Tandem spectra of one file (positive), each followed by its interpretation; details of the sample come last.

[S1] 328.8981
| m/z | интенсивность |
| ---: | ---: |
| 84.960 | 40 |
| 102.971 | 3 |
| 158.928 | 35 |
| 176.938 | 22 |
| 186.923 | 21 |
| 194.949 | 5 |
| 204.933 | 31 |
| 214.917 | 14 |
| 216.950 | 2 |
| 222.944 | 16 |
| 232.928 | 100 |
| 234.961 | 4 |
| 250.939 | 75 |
Reads as inorganic or metal-containing ion. Estimated probability 0.80. RT 50 s.

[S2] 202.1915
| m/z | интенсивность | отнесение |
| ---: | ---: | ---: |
| 62.061 | 23 | C2H8NO+ |
| 72.045 | 4 |  |
| 72.081 | 100 | C4H10N+ (piece *CCCCN) |
| 85.065 | 5 | C5H9O+ |
| 102.092 | 57 | C5H12NO+ (piece *CCCNC(C)=O) |
| 114.092 | 27 | C6H12NO+ (piece *CCCCNC(C)=O) |
| 123.117 | 3 |  |
| 126.128 | 8 | C8H16N+ (loss of C2H8N2O) |
| 131.118 | 11 | C6H15N2O+ (piece *NCCCCNC(C)=O) |
| 185.165 | 43 | C10H21N2O+ (loss of NH3) |
Likely N-[4-(4-aminobutylamino)butyl]acetamide, CC(=O)NCCCCNCCCCN (C10H23N3O, [M+H]+). Likely class: Carboximidic acids and derivatives. Estimated probability 0.71. RT 55 s.
Structure candidates for C10H23N3O [M+H]+, most likely first: 0.71 N-[4-(4-aminobutylamino)butyl]acetamide, CC(=O)NCCCCNCCCCN | 0.29 other

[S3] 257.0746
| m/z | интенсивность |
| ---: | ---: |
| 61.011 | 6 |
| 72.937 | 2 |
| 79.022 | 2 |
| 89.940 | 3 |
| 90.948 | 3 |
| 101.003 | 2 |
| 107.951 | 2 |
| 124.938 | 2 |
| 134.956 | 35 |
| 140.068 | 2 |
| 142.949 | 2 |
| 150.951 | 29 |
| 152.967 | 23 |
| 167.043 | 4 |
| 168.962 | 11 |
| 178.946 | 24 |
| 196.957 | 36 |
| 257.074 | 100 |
Ion formula C8H14N2NaO6+; adduct and structure open. Another ion of the same compound would help confirm this. RT 57 s.

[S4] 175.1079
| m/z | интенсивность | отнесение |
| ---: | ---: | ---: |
| 60.056 | 12 |  |
| 70.066 | 25 | C4H8N+ |
| 72.045 | 3 |  |
| 84.045 | 42 | C4H6NO+ (loss of C3H9NO2) |
| 112.076 | 4 | C6H10NO+ (loss of CH5NO2) |
| 116.071 | 11 | C5H10NO2+ (loss of C2H5NO) |
| 129.102 | 10 | C6H13N2O+ (loss of CH2O2) |
| 130.050 | 12 | C5H8NO3+ (loss of C2H7N) |
| 130.086 | 5 | C6H12NO2+ (loss of CH3NO) |
| 130.098 | 4 |  |
| 158.081 | 100 | C7H12NO3+ (loss of NH3) |
| 175.106 | 3 | precursor |
Likely Theanine, CCNC(=O)CCC(N)C(=O)O (C7H14N2O3, [M+H]+). Likely class: Carboxylic acids and derivatives. Estimated probability 0.85. RT 57 s.
Structure candidates for C7H14N2O3 [M+H]+, most likely first: 0.85 Theanine, CCNC(=O)CCC(N)C(=O)O | 0.15 other

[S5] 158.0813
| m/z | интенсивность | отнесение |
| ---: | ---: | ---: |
| 58.066 | 6 | C3H8N+ |
| 61.011 | 1 |  |
| 70.066 | 1 |  |
| 72.045 | 19 | C3H6NO+ (loss of C4H6O2) |
| 72.081 | 1 | C4H10N+ (loss of C3H2O3) |
| 84.081 | 1 | C5H10N+ (loss of C2H2O3) |
| 85.029 | 4 | C4H5O2+ (loss of C3H7NO) |
| 85.065 | 1 |  |
| 95.013 | 1 | C5H3O2+ (loss of C2H9NO) |
| 102.092 | 1 | C5H12NO+ (loss of C2O2) |
| 107.000 | 1 |  |
| 112.076 | 3 | C6H10NO+ (loss of CH2O2) |
| 113.060 | 1 | C6H9O2+ (loss of CH3NO) |
| 116.005 | 1 |  |
| 123.117 | 1 |  |
| 130.086 | 14 | C6H12NO2+ (loss of CO) |
| 140.071 | 1 | C7H10NO2+ (loss of H2O) |
| 158.081 | 100 | precursor |
Ion formula probably C7H12NO3+. Estimated probability 0.74. RT 58 s.
Structure candidates for C7H11NO3 [M+H]+, most likely first: 0.38 CN(C)C(=O)C1CCC(=O)O1 | 0.62 other

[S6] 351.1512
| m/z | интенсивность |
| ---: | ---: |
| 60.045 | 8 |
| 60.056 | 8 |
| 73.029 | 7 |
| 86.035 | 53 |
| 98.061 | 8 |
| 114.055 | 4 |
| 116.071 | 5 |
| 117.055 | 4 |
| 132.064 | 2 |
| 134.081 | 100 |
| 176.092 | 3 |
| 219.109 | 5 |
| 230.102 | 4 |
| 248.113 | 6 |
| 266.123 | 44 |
Tentative formulas, best first: C12H23N4O8+, score 0.54. Top candidate: [M+H]+ of C12H22N4O8. Under C12H23N4O8+: fragment formulas: 266.123 C10H20NO7+, 219.109 C7H15N4O4+, 134.081 C5H12NO3+, 117.055 C5H9O3+, 116.071 C5H10NO2+, 114.055 C5H8NO2+, 98.061 C5H8NO+, 73.029 C3H5O2+, 60.045 C2H6NO+. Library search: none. RT 58 s.

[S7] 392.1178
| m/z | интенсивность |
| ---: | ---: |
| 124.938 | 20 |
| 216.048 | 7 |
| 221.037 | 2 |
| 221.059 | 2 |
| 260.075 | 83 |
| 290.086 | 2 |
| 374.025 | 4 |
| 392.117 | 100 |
Mass differences fit C5H8O4 to 260.075. Formula: undetermined. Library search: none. RT 59 s.

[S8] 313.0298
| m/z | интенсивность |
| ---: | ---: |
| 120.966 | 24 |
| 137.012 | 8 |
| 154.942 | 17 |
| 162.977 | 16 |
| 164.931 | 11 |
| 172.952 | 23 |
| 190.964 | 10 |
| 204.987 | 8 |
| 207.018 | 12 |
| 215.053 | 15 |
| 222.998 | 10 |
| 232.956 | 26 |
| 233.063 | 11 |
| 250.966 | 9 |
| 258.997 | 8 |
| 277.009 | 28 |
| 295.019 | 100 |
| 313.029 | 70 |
Mass differences fit H2O to 295.019, 2 H2O to 277.009, HPO3 to 233.063, H3PO4 to 215.053. Tentative formulas, best first: C7H15NaO10P+, score 0.55. Top candidate: [M+Na]+ of C7H15O10P. Under C7H15NaO10P+: fragments: 295.019 C7H13NaO9P+, 233.063 C7H14NaO7+, 222.998 C4H9NaO7P+, 215.053 C7H12NaO6+, 204.987 C4H7NaO6P+, 162.977 C2H5NaO5P+. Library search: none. RT 59 s.

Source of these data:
Species: Synechococcus sp. PCC 7502
Acquired on: Q Exactive HF
Study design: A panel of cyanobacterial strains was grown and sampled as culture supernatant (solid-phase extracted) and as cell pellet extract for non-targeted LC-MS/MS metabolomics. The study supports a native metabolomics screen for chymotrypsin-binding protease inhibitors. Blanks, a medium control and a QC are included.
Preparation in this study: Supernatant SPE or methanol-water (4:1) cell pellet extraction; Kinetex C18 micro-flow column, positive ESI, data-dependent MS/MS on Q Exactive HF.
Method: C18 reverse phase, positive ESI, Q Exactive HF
Material: cell pellet
Extract: methanol-water (4:1)
Project: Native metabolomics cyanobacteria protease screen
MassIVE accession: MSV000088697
